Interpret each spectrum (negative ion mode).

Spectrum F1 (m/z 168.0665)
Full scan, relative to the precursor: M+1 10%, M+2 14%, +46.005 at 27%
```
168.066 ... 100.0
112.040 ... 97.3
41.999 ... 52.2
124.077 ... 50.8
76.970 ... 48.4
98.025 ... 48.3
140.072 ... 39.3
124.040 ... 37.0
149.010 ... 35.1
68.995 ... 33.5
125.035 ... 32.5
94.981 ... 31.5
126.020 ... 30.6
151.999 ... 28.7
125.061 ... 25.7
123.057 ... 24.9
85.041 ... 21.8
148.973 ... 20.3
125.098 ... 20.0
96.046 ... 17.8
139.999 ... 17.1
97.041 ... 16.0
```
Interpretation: Best ion formula, uncertain: C8H10NO3-. Elutes at 0.0 min. Energy setting: 30.
Peaks:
- m/z 41.999 CNO-
- m/z 96.046 C5H6NO- (loss of C3H4O2)
- m/z 98.025 C4H4NO2- (loss of C4H6O)
- m/z 112.040 C5H6NO2- (loss of C3H4O)
- m/z 124.040 C6H6NO2- (loss of C2H4O)
- m/z 124.077 C7H10NO- (loss of CO2)
- m/z 125.061 C7H9O2- (loss of HNCO)
- m/z 126.020 C5H4NO3- (loss of C3H6)
- m/z 140.072 C7H10NO2- (loss of CO)
- m/z 168.066 C8H10NO3- (precursor)

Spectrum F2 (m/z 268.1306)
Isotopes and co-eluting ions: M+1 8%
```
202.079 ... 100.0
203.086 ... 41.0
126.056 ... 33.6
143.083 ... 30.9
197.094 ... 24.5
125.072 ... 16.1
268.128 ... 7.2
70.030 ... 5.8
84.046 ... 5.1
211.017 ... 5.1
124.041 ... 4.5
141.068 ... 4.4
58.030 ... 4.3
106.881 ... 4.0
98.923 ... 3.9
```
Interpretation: By mass alone: 143.083 C6H11N2O2-, 126.056 C6H8NO2-, 125.072 C6H9N2O-, 84.046 C4H6NO-, 70.030 C3H4NO-. No confident formula. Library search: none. Elutes at 0.0 min. Energy setting: 30.

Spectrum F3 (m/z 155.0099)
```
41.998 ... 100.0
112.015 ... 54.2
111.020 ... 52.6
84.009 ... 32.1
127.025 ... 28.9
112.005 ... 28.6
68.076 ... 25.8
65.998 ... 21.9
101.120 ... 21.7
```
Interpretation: Mass differences fit CO2 to 111.020. By mass alone: 111.020 C4H3N2O2-, 84.009 C3H2NO2-. No confident formula. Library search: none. The spectrum may be mixed. Elutes at 0.0 min. Energy setting: 30.

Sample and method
Instrument: Thermo Orbitrap Exploris 120
Study design: Untargeted metabolomics of wild-type and CRISPR TIGAR-knockout HT-29 Cl.16E goblet-like colon cells grown in bicarbonate-free DMEM with dialyzed serum. The design compares knockout with wild type, three biological replicates each, to see effects on the pentose phosphate pathway.
Run type: pooled QC
Sample: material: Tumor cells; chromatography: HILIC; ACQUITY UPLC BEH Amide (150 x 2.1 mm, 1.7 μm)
Data set: Comparative Untargeted Metabolomics of TIGAR-Knockout and Control HT29 CL.16E Cells
